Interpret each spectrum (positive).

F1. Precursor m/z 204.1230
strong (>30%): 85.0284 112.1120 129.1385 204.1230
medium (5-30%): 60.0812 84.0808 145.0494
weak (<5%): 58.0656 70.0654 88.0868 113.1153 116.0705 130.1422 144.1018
Tentatively Acetylcarnitine, CC(=O)OC(CC(=O)O)C[N+](C)(C)C or a related isomer (C9H18NO4, [M]+). tR 18 s.
Fragment ions: m/z 60.0812 C3H10N+; m/z 84.0808 C5H10N+; m/z 85.0284 C4H5O2+; m/z 112.1120 C7H14N+ (C2H4O4 lost); m/z 145.0494 C6H9O4+ (C3H9N lost); m/z 204.1230 C9H18NO4+ precursor
Candidates for C9H18NO4 [M+H]+, with the chance of each: Acetylcarnitine, CC(=O)OC(CC(=O)O)C[N+](C)(C)C: 0.30; something else: 0.70

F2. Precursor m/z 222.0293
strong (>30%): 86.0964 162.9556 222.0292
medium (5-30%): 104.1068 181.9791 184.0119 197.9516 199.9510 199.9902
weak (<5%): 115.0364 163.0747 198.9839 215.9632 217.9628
Tentatively Phosphocholine, C[N+](C)(C)CCOP(=O)([O-])O (C5H14NO4P, [M+K]+). tR 16 s.
Fragment ions: m/z 86.0964 C5H12N+; m/z 104.1068 C5H14NO+; m/z 162.9556 C2H5KO4P+ (C3H9N lost); m/z 222.0292 C5H14KNO4P+ precursor
Candidates for C5H14NO4P [M+K]+, with the chance of each: Phosphocholine, C[N+](C)(C)CCOP(=O)([O-])O: 0.63; something else: 0.37

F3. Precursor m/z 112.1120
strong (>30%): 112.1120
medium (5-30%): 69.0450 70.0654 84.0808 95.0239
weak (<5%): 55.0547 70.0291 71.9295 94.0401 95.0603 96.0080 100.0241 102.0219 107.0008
The ion is C7H14N+. May be an in-source fragment. tR 15 s.

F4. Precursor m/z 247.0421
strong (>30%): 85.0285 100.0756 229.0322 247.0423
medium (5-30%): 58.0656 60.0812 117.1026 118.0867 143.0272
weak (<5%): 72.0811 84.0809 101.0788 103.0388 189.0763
Ion C7H12NaO8+, likely [M+Na]+ of C7H12O8; structure open. tR 17 s.

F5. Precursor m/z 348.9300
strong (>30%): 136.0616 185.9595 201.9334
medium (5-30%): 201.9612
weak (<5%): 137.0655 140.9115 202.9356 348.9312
Reads as inorganic or metal-containing ion. tR 16 s.

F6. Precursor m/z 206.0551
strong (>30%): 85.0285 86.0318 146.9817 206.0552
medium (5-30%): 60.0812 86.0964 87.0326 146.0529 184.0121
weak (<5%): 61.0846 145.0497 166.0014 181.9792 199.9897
Tentatively Phosphocholine, C[N+](C)(C)CCOP(=O)([O-])O (C5H14NO4P, [M+Na]+). tR 17 s.
Fragment ions: m/z 60.0812 C3H10N+; m/z 86.0964 C5H12N+; m/z 146.9817 C2H5NaO4P+ (C3H9N lost); m/z 206.0552 C5H14NNaO4P+ precursor
Candidates for C5H14NO4P [M+Na]+, with the chance of each: Phosphocholine, C[N+](C)(C)CCOP(=O)([O-])O: 0.67; something else: 0.33

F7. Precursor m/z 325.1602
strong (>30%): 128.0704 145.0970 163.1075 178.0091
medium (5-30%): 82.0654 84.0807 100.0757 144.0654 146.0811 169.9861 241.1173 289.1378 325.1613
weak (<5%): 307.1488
Tentatively 5-(beta-galactosyloxy)-lysine, NCC(CCC(N)C(=O)O)OC1OC(CO)C(O)C(O)C1O or a related isomer (C12H24N2O8, [M+H]+). Class: Fatty Acyls. tR 14 s.
Fragment ions: m/z 82.0654 C5H8N+; m/z 84.0807 C5H10N+; m/z 100.0757 C5H10NO+; m/z 128.0704 C6H10NO2+; m/z 144.0654 C6H10NO3+; m/z 145.0970 C6H13N2O2+; m/z 146.0811 C6H12NO3+; m/z 163.1075 C6H15N2O3+; m/z 241.1173 C11H17N2O4+ (CH8O4 lost); m/z 307.1488 C12H23N2O7+ (H2O lost); m/z 325.1613 C12H25N2O8+ precursor
Candidates for C12H24N2O8 [M+H]+, with the chance of each: 5-(beta-galactosyloxy)-lysine, NCC(CCC(N)C(=O)O)OC1OC(CO)C(O)C(O)C1O: 0.70; Galactosylhydroxylysine, NCCCCC(C(=O)O)N(O)C1OC(CO)C(O)C(O)C1O: 0.04; something else: 0.26

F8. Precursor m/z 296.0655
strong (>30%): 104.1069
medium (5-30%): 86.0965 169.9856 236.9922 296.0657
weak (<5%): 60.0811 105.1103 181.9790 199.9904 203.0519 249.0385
[M+K]+ of C8H20NO6P, probably Glycero-3-phosphocholine, C[N+](C)(C)CCOP(=O)([O-])OCC(O)CO. tR 16 s.
Fragment ions: m/z 86.0965 C5H12N+; m/z 104.1069 C5H14NO+ choline; m/z 236.9922 C5H11KO6P+ (*CCOP(=O)([O-])OCC(O)CO); m/z 296.0657 C8H20KNO6P+ precursor
Candidates for C8H20NO6P [M+K]+, with the chance of each: Glycero-3-phosphocholine, C[N+](C)(C)CCOP(=O)([O-])OCC(O)CO: 0.78; something else: 0.22

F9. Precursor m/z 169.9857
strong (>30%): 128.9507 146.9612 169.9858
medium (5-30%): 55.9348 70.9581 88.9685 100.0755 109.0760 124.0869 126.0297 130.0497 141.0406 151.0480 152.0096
Reads as inorganic or metal-containing ion. A better scan would help confirm this. tR 18 s.

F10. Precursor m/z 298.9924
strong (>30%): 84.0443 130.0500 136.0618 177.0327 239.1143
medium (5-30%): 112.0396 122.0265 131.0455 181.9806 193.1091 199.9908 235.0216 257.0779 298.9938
By mass alone: 84.0443 C4H6NO+. No formula scored well. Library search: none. tR 18 s.

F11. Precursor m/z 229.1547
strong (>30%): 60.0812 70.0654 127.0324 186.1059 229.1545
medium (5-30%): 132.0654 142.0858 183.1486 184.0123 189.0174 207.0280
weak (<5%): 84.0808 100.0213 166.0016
The ion is C11H21N2O3+. A better scan would help confirm this. tR 15 s.

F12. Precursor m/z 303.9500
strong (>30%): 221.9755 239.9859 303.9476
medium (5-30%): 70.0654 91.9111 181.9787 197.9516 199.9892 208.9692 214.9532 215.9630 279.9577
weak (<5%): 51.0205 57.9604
Reads as inorganic or metal-containing ion. tR 19 s.

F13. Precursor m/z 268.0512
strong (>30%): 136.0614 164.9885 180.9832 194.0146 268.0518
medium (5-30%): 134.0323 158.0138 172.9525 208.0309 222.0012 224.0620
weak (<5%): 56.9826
[M+K]+ of C9H15N3O2S, probably Ergothioneine, C[N+](C)(C)C(Cc1cnc([S-])[nH]1)C(=O)O. Class: Carboxylic acids and derivatives. Another ion of the same compound would help confirm this. tR 17 s.
Fragment ions: m/z 164.9885 C5H6KN2S+; m/z 180.9832 C5H6KN2OS+ (C4H9NO lost); m/z 194.0146 C6H9KN3S+ (C3H6O2 lost); m/z 208.0309 C7H11KN3S+ (C2H4O2 lost); m/z 224.0620 C8H15KN3S+ (CO2 lost); m/z 268.0518 C9H15KN3O2S+ precursor

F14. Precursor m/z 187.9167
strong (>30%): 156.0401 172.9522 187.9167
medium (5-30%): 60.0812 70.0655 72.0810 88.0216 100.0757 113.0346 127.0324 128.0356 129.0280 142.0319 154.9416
No formula scored well. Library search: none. tR 20 s.

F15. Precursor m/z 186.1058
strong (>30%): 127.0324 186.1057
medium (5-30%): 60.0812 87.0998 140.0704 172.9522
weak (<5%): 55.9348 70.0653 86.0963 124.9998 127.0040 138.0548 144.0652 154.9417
The ion is C8H16N3S+. A better scan would help confirm this. tR 21 s.
Fragment ions: m/z 60.0812 C3H10N+; m/z 70.0653 C4H8N+; m/z 86.0963 C5H12N+; m/z 127.0324 C5H7N2S+ (C3H9N lost); m/z 186.1057 C8H16N3S+ precursor
Candidates for C8H16N3S [M]+, with the chance of each: C[N+](C)(C)CCc1csc(N)n1 (in silico): 0.06; C[N+](C)(C)CCSc1ncc[nH]1 (in silico): 0.05; something else: 0.89

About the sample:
Source: Mus musculus
MS platform: Q Exactive
Sex: female
Extract: methanol-water (1:1)
Method: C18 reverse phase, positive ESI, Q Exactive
Material: uterus
Title: ABX 3D Mouse Plates 17-21
Tags: Antibiotics, mouse models
Repository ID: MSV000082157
